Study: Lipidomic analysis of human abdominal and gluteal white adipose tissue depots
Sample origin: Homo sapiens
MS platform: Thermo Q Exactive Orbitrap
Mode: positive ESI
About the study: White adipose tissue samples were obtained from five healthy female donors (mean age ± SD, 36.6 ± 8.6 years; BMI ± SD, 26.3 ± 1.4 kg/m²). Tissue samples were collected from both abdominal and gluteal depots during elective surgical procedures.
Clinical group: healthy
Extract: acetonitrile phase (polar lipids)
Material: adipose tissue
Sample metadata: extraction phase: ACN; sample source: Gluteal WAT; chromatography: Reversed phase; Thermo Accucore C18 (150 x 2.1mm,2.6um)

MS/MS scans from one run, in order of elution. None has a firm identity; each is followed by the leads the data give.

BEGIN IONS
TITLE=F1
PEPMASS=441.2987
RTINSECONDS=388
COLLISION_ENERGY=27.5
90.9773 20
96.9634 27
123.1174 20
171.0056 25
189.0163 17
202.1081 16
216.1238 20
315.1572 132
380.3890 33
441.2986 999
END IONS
Likely Diisononyl phthalate, CC(C)CCCCCCOC(=O)c1ccccc1C(=O)OCCCCCCC(C)C or a close isomer (C26H42O4, [M+Na]+).
Candidates for C26H42O4 [M+Na]+, with the chance of each: 0.77 Diisononyl phthalate, CC(C)CCCCCCOC(=O)c1ccccc1C(=O)OCCCCCCC(C)C; 0.05 Bis(3,5,5-trimethylhexyl) phthalate, CC(CCOC(=O)c1ccccc1C(=O)OCCC(C)CC(C)(C)C)CC(C)(C)C; 0.04 Dinonyl phthalate, CCCCCCCCCOC(=O)c1ccccc1C(=O)OCCCCCCCCC; 0.14 something else
Peak assignments: 441.2986 precursor; 315.1572 C17H24NaO4+; 189.0163 C8H6NaO4+; 123.1174 C9H15+

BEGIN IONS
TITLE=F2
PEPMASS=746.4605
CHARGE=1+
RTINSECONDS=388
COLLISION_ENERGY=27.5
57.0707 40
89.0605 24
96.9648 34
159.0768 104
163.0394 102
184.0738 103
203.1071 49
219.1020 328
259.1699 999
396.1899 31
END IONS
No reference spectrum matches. Candidate ion formulas, none certain: C40H64N3O10+ 0.15. Fragments with one fitting formula: 159.0768 C6H11N2O3+.

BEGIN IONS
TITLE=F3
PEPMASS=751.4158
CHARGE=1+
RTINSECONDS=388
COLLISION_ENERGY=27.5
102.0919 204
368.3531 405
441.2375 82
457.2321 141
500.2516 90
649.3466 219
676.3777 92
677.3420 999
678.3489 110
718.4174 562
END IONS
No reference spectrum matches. Candidate ion formulas, none certain: C35H64N2O13P+ 0.29. Fragments with one fitting formula: 102.0919 C5H12NO+.

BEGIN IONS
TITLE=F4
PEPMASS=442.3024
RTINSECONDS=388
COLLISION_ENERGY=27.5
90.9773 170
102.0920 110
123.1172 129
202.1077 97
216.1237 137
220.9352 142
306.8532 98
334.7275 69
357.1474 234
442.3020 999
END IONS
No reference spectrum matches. No confident formula. Fragments with one fitting formula: 123.1172 C9H15+, 102.0920 C5H12NO+.

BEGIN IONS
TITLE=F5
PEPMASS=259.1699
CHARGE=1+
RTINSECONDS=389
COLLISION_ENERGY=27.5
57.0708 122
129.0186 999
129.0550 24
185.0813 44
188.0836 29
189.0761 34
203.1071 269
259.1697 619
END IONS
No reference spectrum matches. No confident formula. Mass differences fit C4H8 to 203.1071.

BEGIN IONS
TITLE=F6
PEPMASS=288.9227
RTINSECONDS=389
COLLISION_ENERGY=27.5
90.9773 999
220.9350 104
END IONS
Reads as inorganic or metal-containing ion. A better scan would help confirm this.

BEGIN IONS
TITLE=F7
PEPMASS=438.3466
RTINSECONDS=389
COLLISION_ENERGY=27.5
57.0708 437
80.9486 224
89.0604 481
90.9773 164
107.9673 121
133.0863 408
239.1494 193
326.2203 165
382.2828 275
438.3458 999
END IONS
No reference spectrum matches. No confident formula. Fragments with one fitting formula: 133.0863 C6H13O3+, 89.0604 C4H9O2+. Possible markers: 133.0863 (polyethylene glycol unit), 89.0604 (polyethylene glycol unit). The spectrum may be mixed.

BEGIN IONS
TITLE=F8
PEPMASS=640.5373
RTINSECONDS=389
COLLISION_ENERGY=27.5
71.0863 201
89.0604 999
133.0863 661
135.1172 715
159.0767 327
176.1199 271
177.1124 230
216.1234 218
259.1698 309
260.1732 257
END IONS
Ion formula probably C34H74NO9+. A better scan would help confirm this. The spectrum may be mixed.
Peak assignments: 259.1698 C17H23O2+; 216.1234 C10H18NO4+; 176.1199 C12H16O+•; 135.1172 C10H15+; 71.0863 C5H11+

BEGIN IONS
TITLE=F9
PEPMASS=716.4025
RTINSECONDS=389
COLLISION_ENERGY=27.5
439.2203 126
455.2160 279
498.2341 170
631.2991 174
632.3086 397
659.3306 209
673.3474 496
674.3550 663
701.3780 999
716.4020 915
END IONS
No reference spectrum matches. No confident formula. Mass differences fit C3H6 to 674.3550.

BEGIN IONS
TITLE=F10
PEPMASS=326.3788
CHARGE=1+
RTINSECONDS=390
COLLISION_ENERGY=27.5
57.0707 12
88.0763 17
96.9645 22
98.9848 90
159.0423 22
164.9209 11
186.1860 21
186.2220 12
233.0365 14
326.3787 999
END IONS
Ion formula probably C22H48N+.

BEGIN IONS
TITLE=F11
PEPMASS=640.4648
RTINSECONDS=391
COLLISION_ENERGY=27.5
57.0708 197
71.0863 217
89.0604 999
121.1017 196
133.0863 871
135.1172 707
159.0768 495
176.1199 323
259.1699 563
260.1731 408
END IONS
Ion formula probably C32H66NO11+. The call may need more than this one scan. The spectrum may be mixed.
Peak assignments: 259.1699 C17H23O2+; 176.1199 C12H16O+•; 135.1172 C10H15+; 133.0863 C6H13O3+; 121.1017 C9H13+; 89.0604 C4H9O2+; 71.0863 C5H11+; 57.0708 C4H9+

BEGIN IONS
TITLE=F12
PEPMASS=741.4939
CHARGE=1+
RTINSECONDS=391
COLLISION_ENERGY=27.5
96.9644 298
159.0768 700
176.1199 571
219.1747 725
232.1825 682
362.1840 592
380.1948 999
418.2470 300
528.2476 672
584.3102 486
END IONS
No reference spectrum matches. No confident formula. Fragments with one fitting formula: 159.0768 C6H11N2O3+.

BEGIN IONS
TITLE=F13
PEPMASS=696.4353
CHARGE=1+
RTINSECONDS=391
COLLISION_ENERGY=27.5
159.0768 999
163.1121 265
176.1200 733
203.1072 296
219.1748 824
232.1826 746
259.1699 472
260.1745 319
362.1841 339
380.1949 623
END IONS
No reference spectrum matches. No confident formula. Fragments with one fitting formula: 163.1121 C11H15O+, 159.0768 C6H11N2O3+.

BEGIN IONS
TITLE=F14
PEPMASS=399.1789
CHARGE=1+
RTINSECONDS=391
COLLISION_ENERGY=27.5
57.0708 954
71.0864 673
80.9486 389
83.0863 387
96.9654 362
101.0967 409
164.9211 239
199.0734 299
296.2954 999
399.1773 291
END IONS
Composition C18H32KO7+; not identified further. Class: Carboxylic acids and derivatives. This ion alone may not settle the call.
Peak assignments: 399.1773 precursor; 199.0734 C8H16KO3+; 101.0967 C6H13O+; 83.0863 C6H11+; 71.0864 C5H11+; 57.0708 C4H9+

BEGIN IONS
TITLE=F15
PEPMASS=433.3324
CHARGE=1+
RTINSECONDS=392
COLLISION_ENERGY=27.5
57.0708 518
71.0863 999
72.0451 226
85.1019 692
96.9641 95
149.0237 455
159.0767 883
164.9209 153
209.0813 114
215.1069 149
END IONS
[M+H]+ of C27H44O4; a weak lead is 2-O-(6-methylheptyl) 1-O-undecyl benzene-1,2-dicarboxylate, CCCCCCCCCCCOC(=O)c1ccccc1C(=O)OCCCCCC(C)C or something close to it. Class: Benzene and substituted derivatives.
Peak assignments: 215.1069 C14H15O2+; 209.0813 C11H13O4+; 149.0237 C8H5O3+; 85.1019 C6H13+; 71.0863 C5H11+; 57.0708 C4H9+
